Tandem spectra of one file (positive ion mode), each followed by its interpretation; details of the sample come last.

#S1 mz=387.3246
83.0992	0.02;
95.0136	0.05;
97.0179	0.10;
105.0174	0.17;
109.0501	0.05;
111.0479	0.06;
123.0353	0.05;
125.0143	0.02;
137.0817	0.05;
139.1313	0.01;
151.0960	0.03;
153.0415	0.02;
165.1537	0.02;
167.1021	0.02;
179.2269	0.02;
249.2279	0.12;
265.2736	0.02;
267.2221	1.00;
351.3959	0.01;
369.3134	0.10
Ion formula C26H43O2+; adduct and structure open. This scan alone may not settle the call. Much of the strong signal is not assigned to this ion. tR 43.8 min.

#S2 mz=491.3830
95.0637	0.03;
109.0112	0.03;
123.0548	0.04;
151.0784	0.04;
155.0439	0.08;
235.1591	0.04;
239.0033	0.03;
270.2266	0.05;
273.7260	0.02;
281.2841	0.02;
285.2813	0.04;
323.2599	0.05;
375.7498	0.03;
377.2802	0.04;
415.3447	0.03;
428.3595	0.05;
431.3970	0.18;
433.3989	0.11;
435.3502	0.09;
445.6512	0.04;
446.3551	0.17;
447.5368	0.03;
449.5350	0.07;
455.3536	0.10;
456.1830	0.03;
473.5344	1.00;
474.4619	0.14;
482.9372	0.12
Tentative composition C29H51N2O4+. This scan alone may not settle the call. tR 43.9 min.

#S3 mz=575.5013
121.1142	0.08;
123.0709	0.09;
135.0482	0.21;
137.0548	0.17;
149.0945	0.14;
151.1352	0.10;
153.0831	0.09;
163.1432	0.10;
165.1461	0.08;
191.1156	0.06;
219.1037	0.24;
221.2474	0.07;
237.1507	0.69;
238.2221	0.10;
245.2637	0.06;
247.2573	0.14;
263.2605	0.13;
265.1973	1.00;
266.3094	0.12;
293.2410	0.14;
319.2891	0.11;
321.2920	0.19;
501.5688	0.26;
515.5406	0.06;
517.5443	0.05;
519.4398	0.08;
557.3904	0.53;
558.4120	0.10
Tentative composition C37H67O4+. This scan alone may not settle the call. tR 44.0 min.

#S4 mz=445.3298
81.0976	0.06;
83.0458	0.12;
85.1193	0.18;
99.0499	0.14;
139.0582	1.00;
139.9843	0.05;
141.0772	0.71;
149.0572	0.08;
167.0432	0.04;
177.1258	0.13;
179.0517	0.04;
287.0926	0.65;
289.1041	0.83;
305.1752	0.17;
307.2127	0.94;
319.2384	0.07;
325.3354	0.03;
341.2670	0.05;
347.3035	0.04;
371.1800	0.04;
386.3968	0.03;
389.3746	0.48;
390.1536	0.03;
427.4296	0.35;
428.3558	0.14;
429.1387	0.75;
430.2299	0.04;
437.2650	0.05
Tentative composition C28H45O4+. This scan alone may not settle the call. Much of the strong signal is not assigned to this ion. tR 44.1 min.

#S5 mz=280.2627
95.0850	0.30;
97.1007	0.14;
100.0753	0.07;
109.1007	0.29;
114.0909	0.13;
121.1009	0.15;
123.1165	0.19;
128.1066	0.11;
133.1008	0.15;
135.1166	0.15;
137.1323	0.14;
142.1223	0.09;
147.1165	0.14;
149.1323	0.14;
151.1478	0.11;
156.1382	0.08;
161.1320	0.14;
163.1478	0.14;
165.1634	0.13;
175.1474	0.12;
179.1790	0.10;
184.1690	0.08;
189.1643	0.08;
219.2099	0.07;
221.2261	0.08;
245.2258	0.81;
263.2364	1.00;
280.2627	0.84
Likely formula C18H33NO ([M+H]+, ion C18H34NO+). Likely class: Fatty Acyls. Estimated probability 0.88. tR 44.1 min.
Peaks:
- 95.0850: C7H11+
- 97.1007: C7H13+
- 100.0753: C5H10NO+
- 109.1007: C8H13+
- 114.0909: C6H12NO+
- 121.1009: C9H13+
- 123.1165: C9H15+
- 128.1066: C7H14NO+
- 133.1008: C10H13+
- 135.1166: C10H15+
- 137.1323: C10H17+
- 142.1223: C8H16NO+
- 147.1165: C11H15+
- 149.1323: C11H17+
- 151.1478: C11H19+
- 156.1382: C9H18NO+
- 163.1478: C12H19+
- 165.1634: C12H21+
- 179.1790: C13H23+
- 184.1690: C11H22NO+ loss of C7H12
- 219.2099: C16H27+ loss of C2H7NO
- 221.2261: C16H29+ loss of C2H5NO
- 245.2258: C18H29+ loss of H2O + NH3
- 263.2364: C18H31O+ loss of NH3
- 280.2627: C18H34NO+ precursor

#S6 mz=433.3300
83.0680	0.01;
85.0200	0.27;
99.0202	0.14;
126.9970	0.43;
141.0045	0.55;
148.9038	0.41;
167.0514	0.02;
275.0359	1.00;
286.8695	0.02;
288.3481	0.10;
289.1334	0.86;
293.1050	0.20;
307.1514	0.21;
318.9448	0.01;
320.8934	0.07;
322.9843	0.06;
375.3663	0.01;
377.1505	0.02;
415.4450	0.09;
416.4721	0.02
Tentative composition C27H45O4+. This scan alone may not settle the call. Much of the strong signal is not assigned to this ion. tR 44.2 min.

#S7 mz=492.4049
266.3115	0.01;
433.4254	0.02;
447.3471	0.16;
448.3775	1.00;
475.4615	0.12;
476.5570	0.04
Candidate ion formulas, none certain: C30H54NO4+ (score 0.27, explains 64%). Losses from the precursor: C2H7N to 447.3471. tR 44.4 min.

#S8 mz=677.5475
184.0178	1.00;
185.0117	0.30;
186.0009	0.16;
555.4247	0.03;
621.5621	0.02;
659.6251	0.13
Reads as inorganic or metal-containing ion. This scan alone may not settle the call. Estimated probability 0.78. tR 44.5 min.

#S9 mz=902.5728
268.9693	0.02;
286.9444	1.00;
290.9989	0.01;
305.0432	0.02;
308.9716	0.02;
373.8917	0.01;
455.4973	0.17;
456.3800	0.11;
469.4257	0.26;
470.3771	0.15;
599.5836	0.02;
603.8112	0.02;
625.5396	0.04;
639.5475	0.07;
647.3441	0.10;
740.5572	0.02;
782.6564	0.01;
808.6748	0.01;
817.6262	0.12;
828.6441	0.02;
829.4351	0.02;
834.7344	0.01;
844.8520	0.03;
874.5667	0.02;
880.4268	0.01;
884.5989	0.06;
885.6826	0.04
Tentative composition C47H85NO13P+. tR 44.7 min.

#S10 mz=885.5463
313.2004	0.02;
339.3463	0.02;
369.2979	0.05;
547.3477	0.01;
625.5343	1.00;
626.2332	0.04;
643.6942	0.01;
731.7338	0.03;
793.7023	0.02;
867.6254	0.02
Likely formula C47H81O13P ([M+H]+, ion C47H82O13P+). Likely class: Glycerophospholipids. This scan alone may not settle the call. Estimated probability 0.90. tR 44.8 min.
Peaks:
- 369.2979: C22H41O4+
- 625.5343: C45H69O+

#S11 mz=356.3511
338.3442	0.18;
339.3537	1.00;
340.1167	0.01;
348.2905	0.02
Ion formula C22H46NO2+; adduct and structure open. Much of the strong signal is not assigned to this ion. tR 44.8 min.

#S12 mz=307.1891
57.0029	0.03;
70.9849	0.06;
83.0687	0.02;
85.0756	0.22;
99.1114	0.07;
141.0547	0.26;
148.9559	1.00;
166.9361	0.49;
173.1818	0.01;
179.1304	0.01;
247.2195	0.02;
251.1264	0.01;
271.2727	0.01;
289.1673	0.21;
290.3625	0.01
Ion formula C18H27O4+; adduct and structure open. This scan alone may not settle the call. Much of the strong signal is not assigned to this ion. tR 44.9 min.

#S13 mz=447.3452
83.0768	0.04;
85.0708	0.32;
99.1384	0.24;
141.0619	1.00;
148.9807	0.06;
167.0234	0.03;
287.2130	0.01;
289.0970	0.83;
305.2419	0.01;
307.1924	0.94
Tentative composition C28H47O4+. Much of the strong signal is not assigned to this ion. tR 45.0 min.

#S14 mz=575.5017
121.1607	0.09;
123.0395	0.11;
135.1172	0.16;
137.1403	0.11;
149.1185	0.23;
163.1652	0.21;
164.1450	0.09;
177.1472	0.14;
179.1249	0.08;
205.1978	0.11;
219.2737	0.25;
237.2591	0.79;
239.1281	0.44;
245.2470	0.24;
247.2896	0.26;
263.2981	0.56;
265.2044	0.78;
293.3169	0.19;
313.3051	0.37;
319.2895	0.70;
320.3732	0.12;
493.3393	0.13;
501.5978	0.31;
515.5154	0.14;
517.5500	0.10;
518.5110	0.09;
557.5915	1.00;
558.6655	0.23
Tentative composition C37H67O4+. tR 45.1 min.

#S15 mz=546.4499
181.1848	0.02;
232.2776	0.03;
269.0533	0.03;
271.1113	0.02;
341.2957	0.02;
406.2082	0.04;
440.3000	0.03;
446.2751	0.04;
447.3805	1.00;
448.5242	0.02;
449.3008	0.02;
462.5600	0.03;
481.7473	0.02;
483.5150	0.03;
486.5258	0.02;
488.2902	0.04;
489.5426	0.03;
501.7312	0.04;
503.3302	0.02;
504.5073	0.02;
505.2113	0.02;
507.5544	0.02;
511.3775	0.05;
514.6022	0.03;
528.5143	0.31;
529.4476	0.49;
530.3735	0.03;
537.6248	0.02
Tentative composition C34H60NO4+. tR 45.1 min.

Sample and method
Species: Homo sapiens
Instrument: LTQ Orbitrap Velos
Sample: treatment: MERS-CoV delta16 mutant infection; time: 12 hours; material: Calu-3 2B4 cells; method: lipidomics, positive mode
Title: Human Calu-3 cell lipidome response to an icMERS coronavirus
